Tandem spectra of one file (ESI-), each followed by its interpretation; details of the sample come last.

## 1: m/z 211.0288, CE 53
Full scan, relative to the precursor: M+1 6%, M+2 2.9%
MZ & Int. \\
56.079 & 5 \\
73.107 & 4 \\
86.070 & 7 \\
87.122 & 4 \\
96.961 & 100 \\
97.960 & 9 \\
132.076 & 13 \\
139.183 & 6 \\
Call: Likely inorganic or metal-containing ion. Confidence 0.80. tR 2.2 min.

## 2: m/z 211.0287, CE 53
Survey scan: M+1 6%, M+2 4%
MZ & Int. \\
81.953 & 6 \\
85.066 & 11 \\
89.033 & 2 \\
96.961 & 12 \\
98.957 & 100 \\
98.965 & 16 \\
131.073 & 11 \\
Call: Likely inorganic or metal-containing ion. Confidence 0.80. tR 2.3 min.

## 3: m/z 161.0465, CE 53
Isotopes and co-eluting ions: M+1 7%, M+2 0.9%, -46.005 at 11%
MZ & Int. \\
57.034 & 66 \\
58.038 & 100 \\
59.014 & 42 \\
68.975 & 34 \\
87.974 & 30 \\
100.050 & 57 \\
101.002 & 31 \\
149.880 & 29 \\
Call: Ion formula probably C6H9O5-. Some main peaks are unassigned, so the spectrum may be mixed. tR 2.3 min.

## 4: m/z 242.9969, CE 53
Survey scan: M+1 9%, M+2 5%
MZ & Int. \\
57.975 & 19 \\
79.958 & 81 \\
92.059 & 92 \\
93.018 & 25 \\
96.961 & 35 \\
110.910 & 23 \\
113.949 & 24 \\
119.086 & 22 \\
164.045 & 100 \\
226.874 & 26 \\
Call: Ion C9H7O6S-, likely [M-H]- of C9H8O6S; structure open. Some main peaks are unassigned, so the spectrum may be mixed. tR 2.3 min.

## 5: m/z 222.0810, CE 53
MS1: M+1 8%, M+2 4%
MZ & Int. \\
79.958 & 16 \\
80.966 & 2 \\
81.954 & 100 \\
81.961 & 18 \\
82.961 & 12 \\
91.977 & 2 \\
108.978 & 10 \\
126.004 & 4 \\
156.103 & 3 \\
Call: Ion formula probably C8H16NO4S-. This scan alone may not settle the call. Some main peaks are unassigned, so the spectrum may be mixed. tR 2.4 min.

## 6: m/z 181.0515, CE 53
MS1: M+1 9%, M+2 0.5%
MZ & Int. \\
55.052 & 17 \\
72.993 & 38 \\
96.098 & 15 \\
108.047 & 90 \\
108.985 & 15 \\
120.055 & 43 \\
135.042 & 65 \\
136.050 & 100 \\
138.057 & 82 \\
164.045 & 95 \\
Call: Ion formula probably C9H9O4-. Some main peaks are unassigned, so the spectrum may be mixed. tR 2.4 min.

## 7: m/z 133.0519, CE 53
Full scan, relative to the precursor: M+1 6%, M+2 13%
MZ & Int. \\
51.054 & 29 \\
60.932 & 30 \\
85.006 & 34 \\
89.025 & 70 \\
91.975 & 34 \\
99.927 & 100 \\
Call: Ion formula probably C6H5N4-. Some main peaks are unassigned, so the spectrum may be mixed. tR 2.5 min.

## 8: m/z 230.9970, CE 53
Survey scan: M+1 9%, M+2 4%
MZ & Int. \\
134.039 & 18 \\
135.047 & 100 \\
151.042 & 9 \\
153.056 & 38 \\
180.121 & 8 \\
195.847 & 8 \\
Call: Ion formula probably C8H7O6S-. This scan alone may not settle the call. tR 2.5 min.

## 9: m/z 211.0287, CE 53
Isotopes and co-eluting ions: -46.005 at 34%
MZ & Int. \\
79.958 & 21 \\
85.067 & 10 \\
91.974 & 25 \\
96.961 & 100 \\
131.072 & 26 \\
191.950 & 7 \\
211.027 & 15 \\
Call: Likely inorganic or metal-containing ion. Confidence 0.80. tR 2.6 min.

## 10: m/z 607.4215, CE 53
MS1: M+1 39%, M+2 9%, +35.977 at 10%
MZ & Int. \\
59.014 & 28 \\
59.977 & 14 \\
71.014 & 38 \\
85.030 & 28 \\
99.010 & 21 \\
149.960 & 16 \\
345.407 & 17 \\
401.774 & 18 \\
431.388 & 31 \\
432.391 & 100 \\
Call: Ion formula probably C35H59O8-. This scan alone may not settle the call. Some main peaks are unassigned, so the spectrum may be mixed. tR 2.6 min.

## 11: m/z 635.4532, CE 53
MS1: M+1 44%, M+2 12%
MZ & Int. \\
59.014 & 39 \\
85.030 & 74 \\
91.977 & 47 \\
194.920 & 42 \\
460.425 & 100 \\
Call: Ion formula probably C37H63O8-. This scan alone may not settle the call. tR 2.6 min.

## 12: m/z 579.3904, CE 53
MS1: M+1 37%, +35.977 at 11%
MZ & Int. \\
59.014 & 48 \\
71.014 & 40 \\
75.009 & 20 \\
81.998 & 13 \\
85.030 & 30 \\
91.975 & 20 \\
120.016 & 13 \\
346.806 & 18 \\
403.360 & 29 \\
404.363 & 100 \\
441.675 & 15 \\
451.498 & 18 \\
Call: Ion formula probably C33H55O8-. Confidence 0.57. tR 2.6 min.
Annotated peaks: 403.360 = C27H47O2- | 85.030 = C4H5O2- | 75.009 = C2H3O3- | 71.014 = C3H3O2- | 59.014 = C2H3O2-
Candidates for C33H56O8 [M-H]-, with the chance of each: CCCCCCCCCCCCCCCCCCCCCc1cc(O)cc(OC2OC(C(=O)O)C(O)C(O)C2O)c1 (in silico) 0.13 | something else 0.87

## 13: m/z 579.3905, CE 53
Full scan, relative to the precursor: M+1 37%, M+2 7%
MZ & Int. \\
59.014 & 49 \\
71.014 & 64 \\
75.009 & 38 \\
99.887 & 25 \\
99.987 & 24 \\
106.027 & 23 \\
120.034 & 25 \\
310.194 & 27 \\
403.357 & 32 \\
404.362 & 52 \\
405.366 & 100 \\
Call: Composition C33H55O8-; not identified further. This scan alone may not settle the call. tR 2.7 min.

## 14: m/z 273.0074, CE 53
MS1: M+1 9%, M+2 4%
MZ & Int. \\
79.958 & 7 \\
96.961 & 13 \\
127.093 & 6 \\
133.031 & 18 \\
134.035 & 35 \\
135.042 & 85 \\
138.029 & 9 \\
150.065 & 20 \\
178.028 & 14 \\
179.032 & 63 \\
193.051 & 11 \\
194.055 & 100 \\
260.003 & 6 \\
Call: Ion formula probably C10H9O7S-. Some main peaks are unassigned, so the spectrum may be mixed. tR 2.8 min.

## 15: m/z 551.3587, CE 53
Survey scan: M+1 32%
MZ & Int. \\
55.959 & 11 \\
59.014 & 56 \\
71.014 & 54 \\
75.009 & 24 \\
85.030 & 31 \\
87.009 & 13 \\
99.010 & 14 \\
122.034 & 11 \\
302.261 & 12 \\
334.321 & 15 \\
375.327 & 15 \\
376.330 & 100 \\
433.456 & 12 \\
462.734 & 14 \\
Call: Ion formula probably C31H51O8-. tR 2.8 min.

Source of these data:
Organism: Rattus norvegicus
Mass spectrometer: Thermo Q Exactive Orbitrap
Sample: treatment: fluoxetine; material: serum; dose: 15 mg/kg/day; time: 3 weeks treatment; health: control (group housed); group: Control
Study: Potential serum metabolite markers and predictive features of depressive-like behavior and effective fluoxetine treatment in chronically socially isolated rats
